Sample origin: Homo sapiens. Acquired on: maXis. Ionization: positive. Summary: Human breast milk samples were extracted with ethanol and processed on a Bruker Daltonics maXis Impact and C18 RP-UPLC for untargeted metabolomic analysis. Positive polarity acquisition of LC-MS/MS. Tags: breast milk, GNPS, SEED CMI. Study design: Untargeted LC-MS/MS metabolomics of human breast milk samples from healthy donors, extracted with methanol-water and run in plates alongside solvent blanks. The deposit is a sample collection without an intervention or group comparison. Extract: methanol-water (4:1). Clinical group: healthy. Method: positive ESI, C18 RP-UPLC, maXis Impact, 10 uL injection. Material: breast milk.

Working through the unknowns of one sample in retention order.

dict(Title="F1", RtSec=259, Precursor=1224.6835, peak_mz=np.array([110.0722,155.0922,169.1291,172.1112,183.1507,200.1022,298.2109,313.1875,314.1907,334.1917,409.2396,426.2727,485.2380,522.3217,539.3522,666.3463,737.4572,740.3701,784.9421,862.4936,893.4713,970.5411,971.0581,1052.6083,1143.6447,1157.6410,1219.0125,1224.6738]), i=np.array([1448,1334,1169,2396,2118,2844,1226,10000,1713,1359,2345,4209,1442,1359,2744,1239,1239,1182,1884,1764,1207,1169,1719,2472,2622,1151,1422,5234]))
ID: Small ions: 155.0922 C6H11N4O+.

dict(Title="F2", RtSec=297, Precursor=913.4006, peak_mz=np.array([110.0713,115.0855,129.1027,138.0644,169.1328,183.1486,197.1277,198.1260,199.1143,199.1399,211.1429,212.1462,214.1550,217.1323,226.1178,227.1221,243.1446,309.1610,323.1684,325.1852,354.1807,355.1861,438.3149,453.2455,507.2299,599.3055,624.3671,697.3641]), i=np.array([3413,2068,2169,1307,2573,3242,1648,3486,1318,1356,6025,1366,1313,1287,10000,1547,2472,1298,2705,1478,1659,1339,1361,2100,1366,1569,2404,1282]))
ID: Small ions: 129.1027 C6H13N2O+, 110.0713 C5H8N3+. Commonly read as 110.0713 (histidine immonium), though other structures fit.

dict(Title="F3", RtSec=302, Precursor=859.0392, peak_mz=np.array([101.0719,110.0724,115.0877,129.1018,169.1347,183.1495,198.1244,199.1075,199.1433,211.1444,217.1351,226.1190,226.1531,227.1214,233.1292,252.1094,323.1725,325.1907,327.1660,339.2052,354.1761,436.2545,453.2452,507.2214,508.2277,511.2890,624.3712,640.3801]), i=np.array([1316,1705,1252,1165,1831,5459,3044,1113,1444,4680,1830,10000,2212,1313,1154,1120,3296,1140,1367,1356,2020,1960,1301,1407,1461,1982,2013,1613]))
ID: Small ions: 169.1347 C9H17N2O+, 101.0719 C4H9N2O+.

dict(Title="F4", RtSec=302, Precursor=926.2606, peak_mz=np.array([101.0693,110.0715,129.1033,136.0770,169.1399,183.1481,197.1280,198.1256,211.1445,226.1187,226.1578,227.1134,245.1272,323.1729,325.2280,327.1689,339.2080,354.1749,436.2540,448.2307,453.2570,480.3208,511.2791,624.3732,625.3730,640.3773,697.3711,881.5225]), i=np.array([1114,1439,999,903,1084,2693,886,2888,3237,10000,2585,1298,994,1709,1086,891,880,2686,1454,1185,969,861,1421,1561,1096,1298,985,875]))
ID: Small ions: 129.1033 C6H13N2O+, 110.0715 C5H8N3+.

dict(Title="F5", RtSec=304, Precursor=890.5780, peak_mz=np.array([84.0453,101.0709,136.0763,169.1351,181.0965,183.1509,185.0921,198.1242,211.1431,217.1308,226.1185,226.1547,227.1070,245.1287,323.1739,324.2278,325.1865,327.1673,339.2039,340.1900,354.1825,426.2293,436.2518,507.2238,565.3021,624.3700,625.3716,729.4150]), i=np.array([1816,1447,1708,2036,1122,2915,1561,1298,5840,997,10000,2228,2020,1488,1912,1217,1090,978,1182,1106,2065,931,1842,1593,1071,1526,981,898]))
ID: Small ions: 136.0763 C8H10NO+, 101.0709 C4H9N2O+, 84.0453 C4H6NO+. Commonly read as 136.0763 (tyrosine immonium), 84.0453 (glutamate or glutamine fragment), though other structures fit.
